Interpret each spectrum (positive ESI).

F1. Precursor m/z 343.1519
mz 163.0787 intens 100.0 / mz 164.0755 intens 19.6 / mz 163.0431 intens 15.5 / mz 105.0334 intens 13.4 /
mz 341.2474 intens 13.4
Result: Composition C20H23O5+; not identified further. This scan alone may not settle the call. Some main peaks are unassigned, so the spectrum may be mixed. tR 552 s.

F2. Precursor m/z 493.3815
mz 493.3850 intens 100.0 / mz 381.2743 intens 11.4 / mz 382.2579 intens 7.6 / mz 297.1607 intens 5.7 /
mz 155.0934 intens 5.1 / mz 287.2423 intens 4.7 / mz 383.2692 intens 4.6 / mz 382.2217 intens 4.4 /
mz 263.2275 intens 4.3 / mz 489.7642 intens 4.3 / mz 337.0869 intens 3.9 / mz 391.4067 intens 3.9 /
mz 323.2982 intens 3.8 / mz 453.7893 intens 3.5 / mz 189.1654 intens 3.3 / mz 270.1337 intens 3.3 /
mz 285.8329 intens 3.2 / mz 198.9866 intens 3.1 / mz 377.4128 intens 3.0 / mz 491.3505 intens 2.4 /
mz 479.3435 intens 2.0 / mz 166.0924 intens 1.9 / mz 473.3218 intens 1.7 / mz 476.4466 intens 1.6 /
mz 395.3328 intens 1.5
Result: Best ion formula, uncertain: C28H54NaO5+. This scan alone may not settle the call. tR 569 s.

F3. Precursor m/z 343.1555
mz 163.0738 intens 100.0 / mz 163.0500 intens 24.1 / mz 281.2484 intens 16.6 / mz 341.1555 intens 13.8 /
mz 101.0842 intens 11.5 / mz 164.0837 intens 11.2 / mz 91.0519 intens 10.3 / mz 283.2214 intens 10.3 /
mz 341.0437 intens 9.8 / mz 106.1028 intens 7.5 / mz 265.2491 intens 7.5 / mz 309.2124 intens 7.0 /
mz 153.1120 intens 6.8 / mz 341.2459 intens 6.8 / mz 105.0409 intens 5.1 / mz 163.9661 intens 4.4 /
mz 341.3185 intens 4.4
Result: [M+H]+ of C20H22O5; best candidate, uncertain: Di(propylene glycol) dibenzoate, CC(COCC(C)OC(=O)c1ccccc1)OC(=O)c1ccccc1. This scan alone may not settle the call. Estimated probability 0.65. tR 553 s.
Peak assignments: m/z 163.0738 C10H11O2+
Structure candidates for C20H22O5 [M+H]+, most likely first: 65% Di(propylene glycol) dibenzoate, CC(COCC(C)OC(=O)c1ccccc1)OC(=O)c1ccccc1; 7% 2-(2-benzoyloxypropoxy)propyl benzoate, CC(COC(=O)c1ccccc1)OCC(C)OC(=O)c1ccccc1; 7% 3-(3-benzoyloxypropoxy)propyl benzoate, O=C(OCCCOCCCOC(=O)c1ccccc1)c1ccccc1; 5% 3-(2-benzoyloxypropoxy)propyl benzoate, CC(COCCCOC(=O)c1ccccc1)OC(=O)c1ccccc1; 16% something else

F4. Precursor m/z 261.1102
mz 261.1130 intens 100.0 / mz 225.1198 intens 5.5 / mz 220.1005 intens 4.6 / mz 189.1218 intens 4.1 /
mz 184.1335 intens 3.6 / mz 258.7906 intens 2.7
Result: Composition C13H18NaO4+; not identified further. This ion alone may not settle the call. tR 554 s.

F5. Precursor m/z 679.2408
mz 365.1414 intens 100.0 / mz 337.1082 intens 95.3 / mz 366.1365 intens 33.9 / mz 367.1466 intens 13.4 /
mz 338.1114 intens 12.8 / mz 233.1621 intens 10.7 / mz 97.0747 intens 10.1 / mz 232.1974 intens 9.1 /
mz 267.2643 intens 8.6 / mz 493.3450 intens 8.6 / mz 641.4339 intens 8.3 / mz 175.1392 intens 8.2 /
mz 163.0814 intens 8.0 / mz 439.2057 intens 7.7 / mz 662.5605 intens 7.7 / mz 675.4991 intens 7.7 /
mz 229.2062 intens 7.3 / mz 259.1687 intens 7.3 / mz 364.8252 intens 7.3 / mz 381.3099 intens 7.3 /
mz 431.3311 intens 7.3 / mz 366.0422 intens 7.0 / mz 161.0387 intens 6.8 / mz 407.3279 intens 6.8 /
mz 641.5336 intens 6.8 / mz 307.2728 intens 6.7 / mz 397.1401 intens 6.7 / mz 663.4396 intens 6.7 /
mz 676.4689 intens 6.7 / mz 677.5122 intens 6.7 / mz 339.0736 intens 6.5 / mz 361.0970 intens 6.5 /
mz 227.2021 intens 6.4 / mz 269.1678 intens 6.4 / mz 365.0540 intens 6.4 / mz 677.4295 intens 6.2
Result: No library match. Formula: undetermined. tR 553 s.

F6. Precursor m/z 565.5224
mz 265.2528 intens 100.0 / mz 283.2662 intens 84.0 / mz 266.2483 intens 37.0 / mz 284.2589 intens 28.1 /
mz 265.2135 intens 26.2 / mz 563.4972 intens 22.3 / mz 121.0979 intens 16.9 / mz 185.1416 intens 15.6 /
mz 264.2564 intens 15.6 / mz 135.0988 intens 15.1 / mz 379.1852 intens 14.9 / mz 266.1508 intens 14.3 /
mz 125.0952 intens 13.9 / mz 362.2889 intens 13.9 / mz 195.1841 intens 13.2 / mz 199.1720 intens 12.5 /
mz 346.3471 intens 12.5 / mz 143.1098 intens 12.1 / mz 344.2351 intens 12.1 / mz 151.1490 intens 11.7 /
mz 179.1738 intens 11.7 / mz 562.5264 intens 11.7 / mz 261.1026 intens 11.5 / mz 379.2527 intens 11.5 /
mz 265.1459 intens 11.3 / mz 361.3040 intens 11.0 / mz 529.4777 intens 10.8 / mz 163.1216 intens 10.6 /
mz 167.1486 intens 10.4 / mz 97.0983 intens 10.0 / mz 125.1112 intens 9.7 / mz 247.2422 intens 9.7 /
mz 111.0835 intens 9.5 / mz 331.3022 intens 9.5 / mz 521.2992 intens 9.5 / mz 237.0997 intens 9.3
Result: Best ion formula, uncertain: C36H69O4+. This scan alone may not settle the call. tR 570 s.

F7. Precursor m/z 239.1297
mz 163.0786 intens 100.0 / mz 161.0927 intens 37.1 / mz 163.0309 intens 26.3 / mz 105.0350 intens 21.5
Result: Composition C13H19O4+; not identified further. This scan alone may not settle the call. Some main peaks are unassigned, so the spectrum may be mixed. tR 570 s.

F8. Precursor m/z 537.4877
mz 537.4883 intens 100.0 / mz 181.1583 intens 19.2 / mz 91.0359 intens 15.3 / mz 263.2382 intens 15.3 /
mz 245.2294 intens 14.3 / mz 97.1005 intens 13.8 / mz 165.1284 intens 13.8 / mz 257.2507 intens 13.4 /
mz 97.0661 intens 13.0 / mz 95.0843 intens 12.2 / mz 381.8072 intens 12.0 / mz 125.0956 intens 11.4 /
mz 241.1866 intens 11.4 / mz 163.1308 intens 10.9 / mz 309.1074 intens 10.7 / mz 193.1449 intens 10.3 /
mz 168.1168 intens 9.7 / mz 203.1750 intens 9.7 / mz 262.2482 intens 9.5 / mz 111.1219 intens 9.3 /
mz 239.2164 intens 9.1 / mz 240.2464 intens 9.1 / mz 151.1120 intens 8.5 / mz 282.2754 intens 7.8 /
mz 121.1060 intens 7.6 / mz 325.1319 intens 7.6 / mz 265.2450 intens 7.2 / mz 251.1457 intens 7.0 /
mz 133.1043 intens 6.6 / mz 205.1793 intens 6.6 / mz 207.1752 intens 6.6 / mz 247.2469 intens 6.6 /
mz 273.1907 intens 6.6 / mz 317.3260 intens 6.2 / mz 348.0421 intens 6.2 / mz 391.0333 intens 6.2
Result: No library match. Formula: undetermined. Fragments with one fitting formula: 97.1005 C7H13+. tR 566 s.

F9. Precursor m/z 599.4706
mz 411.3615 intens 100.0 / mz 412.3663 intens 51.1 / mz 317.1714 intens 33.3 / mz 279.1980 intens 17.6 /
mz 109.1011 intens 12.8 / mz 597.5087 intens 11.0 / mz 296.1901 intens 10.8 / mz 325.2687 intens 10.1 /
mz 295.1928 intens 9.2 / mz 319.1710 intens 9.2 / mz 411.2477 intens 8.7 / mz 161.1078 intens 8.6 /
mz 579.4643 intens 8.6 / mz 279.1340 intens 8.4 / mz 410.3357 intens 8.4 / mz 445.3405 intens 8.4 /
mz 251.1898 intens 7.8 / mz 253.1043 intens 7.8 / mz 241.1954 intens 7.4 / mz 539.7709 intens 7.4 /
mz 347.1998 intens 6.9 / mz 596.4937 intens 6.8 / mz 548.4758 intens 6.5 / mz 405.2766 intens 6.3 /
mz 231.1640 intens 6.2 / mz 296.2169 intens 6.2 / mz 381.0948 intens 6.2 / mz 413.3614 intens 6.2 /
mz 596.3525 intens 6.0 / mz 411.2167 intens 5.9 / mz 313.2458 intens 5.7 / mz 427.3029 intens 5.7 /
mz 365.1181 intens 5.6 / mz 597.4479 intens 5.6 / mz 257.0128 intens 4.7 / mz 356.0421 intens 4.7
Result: Best ion formula, uncertain: C38H63O5+. This scan alone may not settle the call. Estimated probability 0.71. tR 552 s.
Peak assignments: m/z 109.1011 C8H13+; m/z 241.1954 C18H25+; m/z 279.1980 C17H27O3+; m/z 295.1928 C17H27O4+; m/z 317.1714 C19H25O4+; m/z 319.1710 C22H23O2+; m/z 411.3615 C29H47O+; m/z 413.3614 C25H49O4+
Structure candidates for C38H62O5 [M+H]+, most likely first: 10% CCC(CCC(C)C1CCC2C3C(=O)C=C4CC(OC(=O)CCCCCCCC(=O)O)CCC4(C)C3CCC12C)C(C)C (in silico); 90% something else

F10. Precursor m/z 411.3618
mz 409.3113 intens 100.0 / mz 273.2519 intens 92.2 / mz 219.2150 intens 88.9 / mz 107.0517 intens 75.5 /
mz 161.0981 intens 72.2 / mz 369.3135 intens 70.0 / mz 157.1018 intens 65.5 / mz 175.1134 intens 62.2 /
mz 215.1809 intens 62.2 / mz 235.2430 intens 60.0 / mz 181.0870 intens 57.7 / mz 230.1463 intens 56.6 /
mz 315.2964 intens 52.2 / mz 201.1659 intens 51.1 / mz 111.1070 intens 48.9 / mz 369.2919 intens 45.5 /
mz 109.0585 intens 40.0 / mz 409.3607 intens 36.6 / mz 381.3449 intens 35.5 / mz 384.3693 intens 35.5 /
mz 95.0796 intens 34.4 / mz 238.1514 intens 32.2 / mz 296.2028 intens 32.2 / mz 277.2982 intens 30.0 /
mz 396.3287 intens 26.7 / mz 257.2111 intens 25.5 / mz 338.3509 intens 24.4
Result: Best ion formula, uncertain: C29H47O+. This scan alone may not settle the call. tR 549 s.

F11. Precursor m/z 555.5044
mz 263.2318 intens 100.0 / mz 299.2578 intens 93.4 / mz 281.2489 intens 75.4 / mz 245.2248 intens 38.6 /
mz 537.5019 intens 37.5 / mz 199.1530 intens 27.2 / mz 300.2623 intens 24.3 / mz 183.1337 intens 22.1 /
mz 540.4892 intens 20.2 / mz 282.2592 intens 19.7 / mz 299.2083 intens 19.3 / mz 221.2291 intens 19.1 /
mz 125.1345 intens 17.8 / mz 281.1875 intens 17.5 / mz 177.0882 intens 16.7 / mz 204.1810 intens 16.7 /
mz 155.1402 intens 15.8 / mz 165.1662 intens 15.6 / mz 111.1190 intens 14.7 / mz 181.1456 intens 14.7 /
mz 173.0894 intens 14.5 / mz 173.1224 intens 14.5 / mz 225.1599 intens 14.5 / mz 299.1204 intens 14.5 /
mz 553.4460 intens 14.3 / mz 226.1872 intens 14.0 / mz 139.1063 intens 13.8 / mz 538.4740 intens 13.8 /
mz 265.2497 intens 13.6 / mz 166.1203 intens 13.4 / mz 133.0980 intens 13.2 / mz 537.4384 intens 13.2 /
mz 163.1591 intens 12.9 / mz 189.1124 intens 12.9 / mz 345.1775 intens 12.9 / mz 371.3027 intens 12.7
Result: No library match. Ranked ion formulas (unconfirmed): C33H67N2O4+ 0.43. tR 570 s.

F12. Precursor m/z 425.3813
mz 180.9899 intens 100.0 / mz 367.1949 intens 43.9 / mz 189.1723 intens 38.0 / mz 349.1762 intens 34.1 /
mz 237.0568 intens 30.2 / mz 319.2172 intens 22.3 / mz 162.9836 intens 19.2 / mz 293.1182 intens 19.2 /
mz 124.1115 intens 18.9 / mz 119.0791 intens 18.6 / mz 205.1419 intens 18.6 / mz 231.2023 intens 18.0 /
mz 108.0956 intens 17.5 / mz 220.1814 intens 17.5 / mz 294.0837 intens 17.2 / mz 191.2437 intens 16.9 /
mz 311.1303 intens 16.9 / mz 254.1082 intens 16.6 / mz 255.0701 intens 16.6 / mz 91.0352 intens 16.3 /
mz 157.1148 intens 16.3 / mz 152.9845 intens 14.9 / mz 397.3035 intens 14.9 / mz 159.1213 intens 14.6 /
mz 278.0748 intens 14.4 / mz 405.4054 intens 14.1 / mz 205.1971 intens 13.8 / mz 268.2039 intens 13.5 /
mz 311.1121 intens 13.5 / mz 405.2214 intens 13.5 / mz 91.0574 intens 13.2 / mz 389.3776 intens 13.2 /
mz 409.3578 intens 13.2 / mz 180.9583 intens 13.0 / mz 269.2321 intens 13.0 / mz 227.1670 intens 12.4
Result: Best ion formula, uncertain: C30H49O+. This scan alone may not settle the call. Some main peaks are unassigned, so the spectrum may be mixed. tR 545 s.

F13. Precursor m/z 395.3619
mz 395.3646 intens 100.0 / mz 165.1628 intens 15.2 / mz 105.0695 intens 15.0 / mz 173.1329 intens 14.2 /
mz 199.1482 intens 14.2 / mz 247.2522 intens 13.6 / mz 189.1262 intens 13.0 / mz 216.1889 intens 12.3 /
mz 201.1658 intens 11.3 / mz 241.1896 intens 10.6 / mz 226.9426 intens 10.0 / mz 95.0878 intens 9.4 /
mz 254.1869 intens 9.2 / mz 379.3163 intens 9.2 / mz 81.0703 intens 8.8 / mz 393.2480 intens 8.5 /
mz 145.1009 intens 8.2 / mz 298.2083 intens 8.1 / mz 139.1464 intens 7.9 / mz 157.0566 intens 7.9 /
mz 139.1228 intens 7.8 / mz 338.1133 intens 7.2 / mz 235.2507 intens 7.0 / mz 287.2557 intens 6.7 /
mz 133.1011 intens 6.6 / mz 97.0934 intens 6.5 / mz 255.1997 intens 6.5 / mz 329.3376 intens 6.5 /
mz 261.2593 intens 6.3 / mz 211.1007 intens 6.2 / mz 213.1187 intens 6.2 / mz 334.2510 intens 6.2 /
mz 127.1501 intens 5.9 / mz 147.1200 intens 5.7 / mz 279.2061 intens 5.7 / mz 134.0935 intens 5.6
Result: Best ion formula, uncertain: C29H47+. This scan alone may not settle the call. tR 543 s.

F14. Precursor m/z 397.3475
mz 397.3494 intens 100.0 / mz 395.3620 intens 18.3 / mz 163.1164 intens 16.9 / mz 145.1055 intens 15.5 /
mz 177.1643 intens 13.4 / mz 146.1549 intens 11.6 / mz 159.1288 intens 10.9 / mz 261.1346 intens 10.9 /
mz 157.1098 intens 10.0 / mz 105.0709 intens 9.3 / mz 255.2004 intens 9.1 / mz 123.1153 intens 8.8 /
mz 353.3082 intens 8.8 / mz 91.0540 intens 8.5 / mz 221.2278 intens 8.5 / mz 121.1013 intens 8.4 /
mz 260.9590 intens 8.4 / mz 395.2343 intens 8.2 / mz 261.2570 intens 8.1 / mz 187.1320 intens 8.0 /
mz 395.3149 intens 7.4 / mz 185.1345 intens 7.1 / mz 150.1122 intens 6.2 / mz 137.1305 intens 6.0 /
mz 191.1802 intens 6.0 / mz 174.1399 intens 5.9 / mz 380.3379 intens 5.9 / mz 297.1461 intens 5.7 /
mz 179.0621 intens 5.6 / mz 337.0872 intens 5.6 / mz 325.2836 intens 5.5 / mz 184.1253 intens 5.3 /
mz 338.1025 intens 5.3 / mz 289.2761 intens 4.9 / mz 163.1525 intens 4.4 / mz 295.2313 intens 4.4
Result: Best ion formula, uncertain: C28H45O+. This scan alone may not settle the call. tR 562 s.

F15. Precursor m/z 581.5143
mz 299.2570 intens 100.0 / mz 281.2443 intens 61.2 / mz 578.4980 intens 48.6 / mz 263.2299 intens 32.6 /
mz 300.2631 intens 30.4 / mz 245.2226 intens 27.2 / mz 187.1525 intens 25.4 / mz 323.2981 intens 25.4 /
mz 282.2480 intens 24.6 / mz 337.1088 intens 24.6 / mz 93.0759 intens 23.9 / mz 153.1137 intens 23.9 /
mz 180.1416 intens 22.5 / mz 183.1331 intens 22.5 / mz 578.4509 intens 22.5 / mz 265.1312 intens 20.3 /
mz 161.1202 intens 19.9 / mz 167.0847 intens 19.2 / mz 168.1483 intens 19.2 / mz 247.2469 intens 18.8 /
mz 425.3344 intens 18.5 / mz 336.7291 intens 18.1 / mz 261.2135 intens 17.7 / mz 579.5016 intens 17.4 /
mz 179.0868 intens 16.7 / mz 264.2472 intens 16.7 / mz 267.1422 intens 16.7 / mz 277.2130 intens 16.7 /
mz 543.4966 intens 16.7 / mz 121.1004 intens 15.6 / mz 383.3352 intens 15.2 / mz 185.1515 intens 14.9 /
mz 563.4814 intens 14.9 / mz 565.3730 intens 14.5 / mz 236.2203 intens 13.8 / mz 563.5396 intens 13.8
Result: Best ion formula, uncertain: C36H69O5+. This scan alone may not settle the call. Some main peaks are unassigned, so the spectrum may be mixed. tR 569 s.

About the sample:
Source: Homo sapiens
Mass spectrometer: maXis
Study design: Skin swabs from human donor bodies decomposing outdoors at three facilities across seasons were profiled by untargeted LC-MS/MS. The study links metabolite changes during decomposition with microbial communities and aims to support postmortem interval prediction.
This injection: extract: 80% methanol; method: reverse phase C18, positive ESI, maXis II; treatment: decomposition of donor body outdoors; material: skin swab; clinical group: deceased
Dataset: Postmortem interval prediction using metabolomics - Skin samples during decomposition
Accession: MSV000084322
